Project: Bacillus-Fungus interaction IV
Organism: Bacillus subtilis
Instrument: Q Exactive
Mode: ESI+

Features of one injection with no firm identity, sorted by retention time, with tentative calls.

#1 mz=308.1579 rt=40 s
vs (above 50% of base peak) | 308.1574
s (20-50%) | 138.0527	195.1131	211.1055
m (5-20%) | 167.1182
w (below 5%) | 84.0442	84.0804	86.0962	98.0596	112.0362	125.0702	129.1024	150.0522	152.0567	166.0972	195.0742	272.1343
C13H23N3NaO4+; most likely C13H23N3O4 as [M+Na]+. No structure assigned. Estimated probability 0.78.
Possible structures for C13H23N3O4 [M+Na]+ (probability): Ala-Val-Pro, CC(N)C(=O)NC(C(=O)N1CCCC1C(=O)O)C(C)C 49% | something else 51%

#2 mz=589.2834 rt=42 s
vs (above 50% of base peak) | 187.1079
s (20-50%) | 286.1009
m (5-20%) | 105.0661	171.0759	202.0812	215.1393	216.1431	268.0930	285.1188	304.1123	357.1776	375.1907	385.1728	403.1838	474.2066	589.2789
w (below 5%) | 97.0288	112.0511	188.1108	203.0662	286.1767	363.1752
C24H41N6O11+; most likely C24H40N6O11 as [M+H]+. No structure assigned. Class: Carboxylic acids and derivatives. A better scan would help confirm this. Estimated probability 0.87.

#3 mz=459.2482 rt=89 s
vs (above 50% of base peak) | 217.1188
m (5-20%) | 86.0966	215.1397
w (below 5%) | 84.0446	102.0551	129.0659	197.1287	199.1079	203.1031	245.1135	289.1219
Low-mass fragments fit 86.0966 C5H12N+. Formula candidates: C25H35N2O6+ (score 0.10, explains 93%). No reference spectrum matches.

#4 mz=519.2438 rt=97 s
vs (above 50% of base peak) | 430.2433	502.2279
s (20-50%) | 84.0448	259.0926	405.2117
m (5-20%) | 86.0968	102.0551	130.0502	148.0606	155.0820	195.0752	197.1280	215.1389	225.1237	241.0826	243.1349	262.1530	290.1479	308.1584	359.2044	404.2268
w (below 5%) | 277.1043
Low-mass fragments fit 155.0820 C7H11N2O2+, 130.0502 C5H8NO3+, 102.0551 C4H8NO2+, 86.0968 C5H12N+, 84.0448 C4H6NO+. Possible markers: 84.0448 (glutamate or glutamine fragment). Formula: undetermined. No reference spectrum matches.

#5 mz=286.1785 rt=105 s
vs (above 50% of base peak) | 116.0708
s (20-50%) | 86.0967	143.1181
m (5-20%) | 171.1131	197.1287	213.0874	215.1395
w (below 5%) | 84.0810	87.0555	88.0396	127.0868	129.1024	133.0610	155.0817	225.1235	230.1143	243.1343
Low-mass fragments fit 116.0708 C5H10NO2+, 86.0967 C5H12N+. Possible markers: 86.0967 (leucine or isoleucine immonium). Formula: undetermined. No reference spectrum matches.

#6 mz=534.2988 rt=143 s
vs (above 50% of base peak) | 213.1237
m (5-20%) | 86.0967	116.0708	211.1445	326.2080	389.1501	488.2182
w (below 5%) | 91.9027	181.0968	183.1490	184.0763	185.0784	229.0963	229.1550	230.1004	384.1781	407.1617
Low-mass fragments fit 116.0708 C5H10NO2+, 86.0967 C5H12N+. Formula: undetermined. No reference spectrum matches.

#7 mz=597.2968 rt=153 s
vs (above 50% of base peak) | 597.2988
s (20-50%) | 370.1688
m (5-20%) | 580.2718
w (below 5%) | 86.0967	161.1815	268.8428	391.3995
Neutral losses: NH3 to 580.2718. Low-mass fragments fit 86.0967 C5H12N+. Possible markers: 86.0967 (leucine or isoleucine immonium). Formula candidates: C36H41N2O6+ (score 0.41, explains 66%). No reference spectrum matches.

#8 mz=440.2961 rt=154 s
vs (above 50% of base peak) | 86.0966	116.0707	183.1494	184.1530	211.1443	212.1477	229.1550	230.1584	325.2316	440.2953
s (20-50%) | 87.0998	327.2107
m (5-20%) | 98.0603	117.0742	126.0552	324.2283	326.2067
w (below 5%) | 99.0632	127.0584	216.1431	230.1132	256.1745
C22H39N4O5+; most likely C22H38N4O5 as [M+H]+. No structure assigned. Class: Polypeptides. The selected precursor is its M+1 isotope peak. Estimated probability 0.90.

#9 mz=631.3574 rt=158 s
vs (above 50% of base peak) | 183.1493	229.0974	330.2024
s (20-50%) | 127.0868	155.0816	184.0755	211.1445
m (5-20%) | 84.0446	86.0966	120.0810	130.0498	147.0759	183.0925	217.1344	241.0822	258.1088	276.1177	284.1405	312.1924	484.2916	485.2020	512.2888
Low-mass fragments fit 155.0816 C7H11N2O2+, 147.0759 C5H11N2O3+, 127.0868 C6H11N2O+, 120.0810 C8H10N+, 86.0966 C5H12N+. Possible markers: 120.0810 (phenylalanine immonium). Formula: undetermined. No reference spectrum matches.

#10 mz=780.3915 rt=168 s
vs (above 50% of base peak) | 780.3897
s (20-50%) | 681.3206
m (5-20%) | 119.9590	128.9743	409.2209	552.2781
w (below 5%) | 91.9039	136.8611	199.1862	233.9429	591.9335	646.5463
C37H55N7NaO10+; most likely C37H55N7O10 as [M+Na]+. No structure assigned. Class: Carboxylic acids and derivatives. A better scan would help confirm this. Estimated probability 0.92.
Possible structures for C37H55N7O10 [M+Na]+ (probability): CC(NC(=O)C(N)C(C)C)C(=O)N1CCCC1C(=O)NC(Cc1ccccc1)C(=O)N1CCCC1C(=O)NC(CCC(=O)O)C(=O)NC(C(=O)O)C(C)C (in silico) 19% | something else 81%

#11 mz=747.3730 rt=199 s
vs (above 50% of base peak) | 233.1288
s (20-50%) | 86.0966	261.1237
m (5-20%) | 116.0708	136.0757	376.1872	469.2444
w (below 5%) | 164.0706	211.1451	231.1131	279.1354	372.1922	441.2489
Main product ions: 261.1237 C14H17N2O3+, 233.1288 C13H17N2O2+, 86.0966 C5H12N+. C39H51N6O9+; most likely C39H50N6O9 as [M+H]+. No structure assigned. Estimated probability 0.86.

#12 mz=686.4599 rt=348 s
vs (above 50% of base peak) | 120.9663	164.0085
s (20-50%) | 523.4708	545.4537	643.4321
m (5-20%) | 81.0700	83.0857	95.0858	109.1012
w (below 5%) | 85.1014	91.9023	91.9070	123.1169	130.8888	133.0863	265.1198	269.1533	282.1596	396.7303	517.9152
Low-mass fragments fit 109.1012 C8H13+, 95.0858 C7H11+, 83.0857 C6H11+, 81.0700 C6H9+. Formula: undetermined. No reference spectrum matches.

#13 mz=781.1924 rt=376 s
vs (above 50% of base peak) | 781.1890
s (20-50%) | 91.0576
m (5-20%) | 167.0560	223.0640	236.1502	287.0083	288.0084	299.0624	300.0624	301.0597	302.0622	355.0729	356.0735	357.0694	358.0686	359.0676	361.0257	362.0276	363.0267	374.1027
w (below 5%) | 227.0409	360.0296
Formula: undetermined. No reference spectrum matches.

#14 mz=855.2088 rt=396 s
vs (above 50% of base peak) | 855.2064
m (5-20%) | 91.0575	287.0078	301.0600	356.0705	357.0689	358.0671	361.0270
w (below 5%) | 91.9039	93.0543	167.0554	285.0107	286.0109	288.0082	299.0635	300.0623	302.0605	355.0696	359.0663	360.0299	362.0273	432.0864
Low-mass fragments fit 93.0543 C3H9O3+. Formula: undetermined. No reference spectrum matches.

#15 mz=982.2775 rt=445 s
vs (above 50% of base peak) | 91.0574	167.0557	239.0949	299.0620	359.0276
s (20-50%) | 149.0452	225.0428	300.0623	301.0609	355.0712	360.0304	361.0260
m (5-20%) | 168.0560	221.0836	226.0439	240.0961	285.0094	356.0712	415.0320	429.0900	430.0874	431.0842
Reads as siloxane background ion. Estimated probability 0.95.

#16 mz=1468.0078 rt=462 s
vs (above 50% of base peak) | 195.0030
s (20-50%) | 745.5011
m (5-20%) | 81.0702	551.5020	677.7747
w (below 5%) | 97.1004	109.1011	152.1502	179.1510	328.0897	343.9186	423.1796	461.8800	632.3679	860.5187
Ion formula probably C76H150NaO20P2+.
